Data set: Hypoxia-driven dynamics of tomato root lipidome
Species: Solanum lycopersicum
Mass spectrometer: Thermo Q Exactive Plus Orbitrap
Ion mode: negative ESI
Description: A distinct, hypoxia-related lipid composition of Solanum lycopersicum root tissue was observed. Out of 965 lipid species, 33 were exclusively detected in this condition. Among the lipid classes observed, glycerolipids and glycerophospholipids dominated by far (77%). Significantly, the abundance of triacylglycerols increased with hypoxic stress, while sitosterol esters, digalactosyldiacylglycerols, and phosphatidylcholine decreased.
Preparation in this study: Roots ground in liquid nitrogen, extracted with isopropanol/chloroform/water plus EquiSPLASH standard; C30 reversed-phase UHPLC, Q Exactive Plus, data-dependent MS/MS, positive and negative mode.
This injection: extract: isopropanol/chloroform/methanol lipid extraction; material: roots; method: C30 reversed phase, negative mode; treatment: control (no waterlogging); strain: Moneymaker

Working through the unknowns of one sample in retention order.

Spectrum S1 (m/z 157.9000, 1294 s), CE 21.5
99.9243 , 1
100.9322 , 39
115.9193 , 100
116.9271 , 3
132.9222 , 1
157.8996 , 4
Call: Reads as inorganic or metal-containing ion. Confidence 0.80.

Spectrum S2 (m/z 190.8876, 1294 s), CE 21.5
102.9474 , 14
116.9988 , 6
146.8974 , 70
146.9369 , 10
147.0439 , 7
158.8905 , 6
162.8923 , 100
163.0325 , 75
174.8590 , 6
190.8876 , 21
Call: Reads as inorganic or metal-containing ion. Confidence 0.80. The spectrum may be mixed.

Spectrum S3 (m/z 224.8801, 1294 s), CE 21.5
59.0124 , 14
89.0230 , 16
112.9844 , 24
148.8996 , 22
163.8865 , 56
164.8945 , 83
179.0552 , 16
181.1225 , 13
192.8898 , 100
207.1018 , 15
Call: Reads as inorganic or metal-containing ion. Confidence 0.80. The spectrum may be mixed.

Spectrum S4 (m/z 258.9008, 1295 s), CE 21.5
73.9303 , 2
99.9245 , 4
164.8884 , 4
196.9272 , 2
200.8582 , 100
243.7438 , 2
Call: Reads as inorganic or metal-containing ion. A better scan would help confirm this. Confidence 0.78.

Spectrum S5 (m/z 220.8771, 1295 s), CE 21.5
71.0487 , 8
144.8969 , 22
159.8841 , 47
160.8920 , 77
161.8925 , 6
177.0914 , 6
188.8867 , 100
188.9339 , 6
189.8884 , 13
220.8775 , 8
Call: Reads as inorganic or metal-containing ion. Confidence 0.80.

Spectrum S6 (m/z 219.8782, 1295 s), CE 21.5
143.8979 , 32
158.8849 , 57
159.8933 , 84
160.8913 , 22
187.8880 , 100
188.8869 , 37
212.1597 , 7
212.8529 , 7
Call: Reads as inorganic or metal-containing ion. Confidence 0.80.

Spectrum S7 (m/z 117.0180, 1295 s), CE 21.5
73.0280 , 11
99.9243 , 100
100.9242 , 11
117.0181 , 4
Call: Reads as inorganic or metal-containing ion. Confidence 0.80. The spectrum may be mixed.

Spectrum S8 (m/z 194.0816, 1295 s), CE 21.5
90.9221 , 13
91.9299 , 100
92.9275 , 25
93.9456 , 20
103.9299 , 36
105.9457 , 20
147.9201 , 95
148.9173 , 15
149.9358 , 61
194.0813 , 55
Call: Reads as inorganic or metal-containing ion. Confidence 0.80. The spectrum may be mixed.

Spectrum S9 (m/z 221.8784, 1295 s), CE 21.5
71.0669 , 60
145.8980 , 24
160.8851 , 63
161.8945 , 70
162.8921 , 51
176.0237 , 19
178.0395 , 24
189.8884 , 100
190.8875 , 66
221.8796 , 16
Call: Reads as inorganic or metal-containing ion. Confidence 0.80.

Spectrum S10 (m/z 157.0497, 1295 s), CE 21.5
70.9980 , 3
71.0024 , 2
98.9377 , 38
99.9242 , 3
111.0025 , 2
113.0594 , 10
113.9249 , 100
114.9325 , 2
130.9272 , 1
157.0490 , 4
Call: Reads as inorganic or metal-containing ion. Confidence 0.80. The spectrum may be mixed.

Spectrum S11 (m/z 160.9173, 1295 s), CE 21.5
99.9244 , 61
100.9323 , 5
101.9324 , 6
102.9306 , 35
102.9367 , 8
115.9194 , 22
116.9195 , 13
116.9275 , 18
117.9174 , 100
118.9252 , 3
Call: Reads as inorganic or metal-containing ion. Confidence 0.80. The spectrum may be mixed.

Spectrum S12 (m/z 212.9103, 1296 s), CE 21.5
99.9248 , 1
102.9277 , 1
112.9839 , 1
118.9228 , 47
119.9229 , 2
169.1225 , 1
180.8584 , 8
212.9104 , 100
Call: Reads as inorganic or metal-containing ion. Confidence 0.80.

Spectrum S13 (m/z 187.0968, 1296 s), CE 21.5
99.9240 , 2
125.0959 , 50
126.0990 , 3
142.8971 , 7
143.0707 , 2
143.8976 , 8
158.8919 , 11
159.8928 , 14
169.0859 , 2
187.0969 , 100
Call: Reads as inorganic or metal-containing ion. A better scan would help confirm this. Confidence 0.78.

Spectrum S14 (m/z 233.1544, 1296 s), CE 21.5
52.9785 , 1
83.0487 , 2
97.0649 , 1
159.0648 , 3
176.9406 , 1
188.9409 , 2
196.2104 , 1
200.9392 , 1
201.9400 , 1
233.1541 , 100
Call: Reads as inorganic or metal-containing ion. A better scan would help confirm this. Confidence 0.78.

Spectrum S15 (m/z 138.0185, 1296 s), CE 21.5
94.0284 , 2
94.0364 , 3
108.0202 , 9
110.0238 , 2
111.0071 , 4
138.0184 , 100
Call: Losses from the precursor: HCN to 111.0071, CO to 110.0238, CO2 to 94.0284.

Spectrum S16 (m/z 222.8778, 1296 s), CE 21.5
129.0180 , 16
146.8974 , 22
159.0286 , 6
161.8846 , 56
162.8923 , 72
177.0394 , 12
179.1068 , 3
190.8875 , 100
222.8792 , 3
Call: Reads as inorganic or metal-containing ion. Confidence 0.80.

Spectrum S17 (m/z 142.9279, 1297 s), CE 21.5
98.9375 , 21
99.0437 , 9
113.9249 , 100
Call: Reads as inorganic or metal-containing ion. Confidence 0.80.

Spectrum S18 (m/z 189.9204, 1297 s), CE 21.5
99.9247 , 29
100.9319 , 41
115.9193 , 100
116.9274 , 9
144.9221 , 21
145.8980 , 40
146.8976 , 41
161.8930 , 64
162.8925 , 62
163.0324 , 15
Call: Reads as inorganic or metal-containing ion. Confidence 0.80.

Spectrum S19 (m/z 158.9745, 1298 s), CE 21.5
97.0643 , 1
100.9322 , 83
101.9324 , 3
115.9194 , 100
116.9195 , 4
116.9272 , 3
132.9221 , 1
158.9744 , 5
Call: Reads as inorganic or metal-containing ion. Confidence 0.80.

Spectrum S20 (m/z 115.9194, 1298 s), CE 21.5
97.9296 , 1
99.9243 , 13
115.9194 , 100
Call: Reads as inorganic or metal-containing ion. A better scan would help confirm this. Confidence 0.78.

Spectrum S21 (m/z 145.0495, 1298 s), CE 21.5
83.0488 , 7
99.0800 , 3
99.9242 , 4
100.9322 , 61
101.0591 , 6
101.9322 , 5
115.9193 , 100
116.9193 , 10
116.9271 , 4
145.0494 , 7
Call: Reads as inorganic or metal-containing ion. Confidence 0.80. The spectrum may be mixed.

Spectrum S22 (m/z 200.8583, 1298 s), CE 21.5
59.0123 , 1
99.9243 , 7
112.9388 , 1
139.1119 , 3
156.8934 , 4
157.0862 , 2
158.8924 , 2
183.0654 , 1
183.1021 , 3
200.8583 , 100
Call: Reads as inorganic or metal-containing ion. Confidence 0.80.

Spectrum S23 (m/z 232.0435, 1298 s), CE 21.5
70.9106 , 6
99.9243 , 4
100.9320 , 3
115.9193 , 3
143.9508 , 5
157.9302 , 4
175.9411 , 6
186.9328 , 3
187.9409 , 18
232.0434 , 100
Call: Reads as inorganic or metal-containing ion. Confidence 0.80. The spectrum may be mixed.

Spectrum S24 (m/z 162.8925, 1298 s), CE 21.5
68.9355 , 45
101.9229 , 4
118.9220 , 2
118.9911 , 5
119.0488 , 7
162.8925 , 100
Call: Reads as inorganic or metal-containing ion. Confidence 0.80.

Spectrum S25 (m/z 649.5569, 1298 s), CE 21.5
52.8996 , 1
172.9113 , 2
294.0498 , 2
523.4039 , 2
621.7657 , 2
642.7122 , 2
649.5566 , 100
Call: Reads as inorganic or metal-containing ion. Confidence 0.65.

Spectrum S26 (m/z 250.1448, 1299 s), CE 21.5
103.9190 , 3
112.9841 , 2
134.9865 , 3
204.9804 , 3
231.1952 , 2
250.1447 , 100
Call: Reads as inorganic or metal-containing ion. A better scan would help confirm this. Confidence 0.78.

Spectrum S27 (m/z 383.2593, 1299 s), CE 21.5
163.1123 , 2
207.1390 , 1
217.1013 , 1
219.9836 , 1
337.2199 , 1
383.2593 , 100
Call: Tentative composition C25H35O3-. Confidence 0.89.
Assigned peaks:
  163.1123 = C11H15O-
  207.1390 = C13H19O2-
  383.2593 = C25H35O3- (precursor)
Possible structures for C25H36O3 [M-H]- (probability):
  CCOC(c1cc(C)cc(C(C)(C)C)c1O)c1cc(C)cc(C(C)(C)C)c1O, p=14%
  none of these, p=86%

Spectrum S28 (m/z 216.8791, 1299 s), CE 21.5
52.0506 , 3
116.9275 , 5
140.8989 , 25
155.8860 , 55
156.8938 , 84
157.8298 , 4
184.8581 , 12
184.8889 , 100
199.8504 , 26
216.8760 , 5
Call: Reads as inorganic or metal-containing ion. Confidence 0.80.

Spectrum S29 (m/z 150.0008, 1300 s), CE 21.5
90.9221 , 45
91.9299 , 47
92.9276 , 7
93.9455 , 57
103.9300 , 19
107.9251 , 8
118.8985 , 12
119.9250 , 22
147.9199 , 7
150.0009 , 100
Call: Reads as inorganic or metal-containing ion. Confidence 0.80. The spectrum may be mixed.

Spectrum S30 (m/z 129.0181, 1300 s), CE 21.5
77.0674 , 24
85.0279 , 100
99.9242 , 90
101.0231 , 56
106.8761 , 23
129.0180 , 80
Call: Reads as inorganic or metal-containing ion. A better scan would help confirm this. Confidence 0.78. The spectrum may be mixed.

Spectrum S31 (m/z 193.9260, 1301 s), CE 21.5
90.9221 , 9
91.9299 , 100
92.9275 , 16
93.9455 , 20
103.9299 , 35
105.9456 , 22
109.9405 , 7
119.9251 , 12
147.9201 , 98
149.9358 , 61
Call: Reads as inorganic or metal-containing ion. Confidence 0.80.

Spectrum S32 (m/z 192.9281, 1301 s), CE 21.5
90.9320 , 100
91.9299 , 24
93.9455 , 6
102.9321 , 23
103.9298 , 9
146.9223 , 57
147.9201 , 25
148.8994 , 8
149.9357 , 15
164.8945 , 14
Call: Reads as inorganic or metal-containing ion. Confidence 0.80.

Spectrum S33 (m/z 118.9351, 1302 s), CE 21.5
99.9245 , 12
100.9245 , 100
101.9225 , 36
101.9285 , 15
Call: Reads as inorganic or metal-containing ion. Confidence 0.80. The spectrum may be mixed.

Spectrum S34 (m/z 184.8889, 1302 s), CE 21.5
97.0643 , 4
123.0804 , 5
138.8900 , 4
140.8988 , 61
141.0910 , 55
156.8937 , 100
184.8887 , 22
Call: Reads as inorganic or metal-containing ion. A better scan would help confirm this. Confidence 0.78. The spectrum may be mixed.
